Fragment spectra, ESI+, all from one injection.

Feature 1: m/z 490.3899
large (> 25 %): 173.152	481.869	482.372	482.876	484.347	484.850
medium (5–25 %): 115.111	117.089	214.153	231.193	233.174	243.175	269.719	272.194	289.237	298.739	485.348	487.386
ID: Tentative composition C30H52NO4+. This scan alone may not settle the call. Some main peaks are unassigned, so the spectrum may be mixed. RT 8.0 min.

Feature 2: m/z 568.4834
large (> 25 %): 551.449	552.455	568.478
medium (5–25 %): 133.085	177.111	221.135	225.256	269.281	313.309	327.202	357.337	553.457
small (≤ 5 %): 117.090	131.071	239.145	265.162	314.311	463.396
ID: [M+NH4]+ of C30H62O8; a weak lead is CCCCCCCCCCCCCCCCOCCOCCOCCOCCOCCOCCOCCO or something close to it. Likely class: Organooxygen compounds. RT 7.9 min.
Annotated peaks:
  221.135 = C10H21O5+
  225.256 = C16H33+
  269.281 = C18H37O+
  327.202 = C14H31O8+
  463.396 = C26H55O6+
  551.449 = C30H63O8+
  568.478 = precursor
Ranked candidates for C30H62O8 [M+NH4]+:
  CCCCCCCCCCCCCCCCOCCOCCOCCOCCOCCOCCOCCO (55%)
  CCCCCCCCC(CCCCCC)COCCOCCOCCOCCOCCOCCOCCO (4%)
  other (41%)

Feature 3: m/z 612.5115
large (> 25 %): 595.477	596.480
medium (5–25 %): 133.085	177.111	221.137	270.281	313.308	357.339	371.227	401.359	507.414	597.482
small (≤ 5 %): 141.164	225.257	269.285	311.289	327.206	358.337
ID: [M+NH4]+ of C32H66O9; a weak lead is CCCCCCCCCCCCCCCCOCCOCCOCCOCCOCCOCCOCCOCCO or something close to it. RT 7.9 min.
Annotated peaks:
  141.164 = C10H21+
  225.257 = C16H33+
  269.285 = C18H37O+
  313.308 = C20H41O2+
  371.227 = C16H35O9+
  595.477 = C32H67O9+
Ranked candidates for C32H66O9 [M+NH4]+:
  CCCCCCCCCCCCCCCCOCCOCCOCCOCCOCCOCCOCCOCCO (54%)
  other (46%)

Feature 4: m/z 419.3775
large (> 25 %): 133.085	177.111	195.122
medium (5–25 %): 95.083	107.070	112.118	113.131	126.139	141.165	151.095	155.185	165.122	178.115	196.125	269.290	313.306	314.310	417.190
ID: [M+H]+ of C24H50O5; a weak lead is 2-[2-[2-(2-hexadecoxyethoxy)ethoxy]ethoxy]ethanol, CCCCCCCCCCCCCCCCOCCOCCOCCOCCO or something close to it. Likely class: Organooxygen compounds. RT 8.0 min.
Annotated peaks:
  95.083 = C7H11+
  107.070 = C4H11O3+
  113.131 = C8H17+
  141.165 = C10H21+
  151.095 = C6H15O4+
  195.122 = C8H19O5+
  313.306 = C20H41O2+
Ranked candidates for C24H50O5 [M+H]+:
  2-[2-[2-(2-hexadecoxyethoxy)ethoxy]ethoxy]ethanol, CCCCCCCCCCCCCCCCOCCOCCOCCOCCO (55%)
  other (45%)

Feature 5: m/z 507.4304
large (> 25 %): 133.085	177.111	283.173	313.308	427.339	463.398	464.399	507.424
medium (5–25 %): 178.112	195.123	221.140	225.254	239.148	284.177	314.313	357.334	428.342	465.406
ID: Tentative composition C28H59O7+. RT 8.0 min.
Annotated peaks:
  195.123 = C8H19O5+
  225.254 = C16H33+
  239.148 = C10H23O6+
  283.173 = C12H27O7+
  313.308 = C20H41O2+
  357.334 = C22H45O3+
  427.339 = C25H47O5+
  463.398 = C26H55O6+
  507.424 = precursor
Ranked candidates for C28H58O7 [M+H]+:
  CCCCCCCCCCCCCCCCOCCOCCOCCOCCOCCOCCO (37%)
  other (63%)

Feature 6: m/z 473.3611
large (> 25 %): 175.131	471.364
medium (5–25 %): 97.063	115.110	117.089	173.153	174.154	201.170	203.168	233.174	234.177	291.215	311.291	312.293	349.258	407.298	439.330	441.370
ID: Tentative composition C30H49O4+. This scan alone may not settle the call. RT 8.0 min.

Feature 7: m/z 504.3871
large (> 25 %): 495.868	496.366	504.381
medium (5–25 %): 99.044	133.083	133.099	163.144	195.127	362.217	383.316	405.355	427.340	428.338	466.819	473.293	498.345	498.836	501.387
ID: Tentative composition C27H54NO7+. This scan alone may not settle the call. RT 7.9 min.

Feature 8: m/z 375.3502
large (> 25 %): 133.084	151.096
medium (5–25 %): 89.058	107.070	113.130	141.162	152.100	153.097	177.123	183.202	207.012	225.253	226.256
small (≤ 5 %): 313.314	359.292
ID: [M+H]+ of C22H46O4; a weak lead is 2-[2-(2-hexadecoxyethoxy)ethoxy]ethanol, CCCCCCCCCCCCCCCCOCCOCCOCCO or something close to it. Likely class: Organooxygen compounds. RT 8.0 min.
Annotated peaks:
  107.070 = C4H11O3+
  141.162 = C10H21+
  151.096 = C6H15O4+
Ranked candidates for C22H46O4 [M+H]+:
  2-[2-(2-hexadecoxyethoxy)ethoxy]ethanol, CCCCCCCCCCCCCCCCOCCOCCOCCO (37%)
  other (63%)

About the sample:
Organism: Homo sapiens
Instrument: maXis
Study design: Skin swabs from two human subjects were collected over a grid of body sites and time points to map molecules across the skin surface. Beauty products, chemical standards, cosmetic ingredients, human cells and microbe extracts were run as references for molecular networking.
Material: skin swab
Study: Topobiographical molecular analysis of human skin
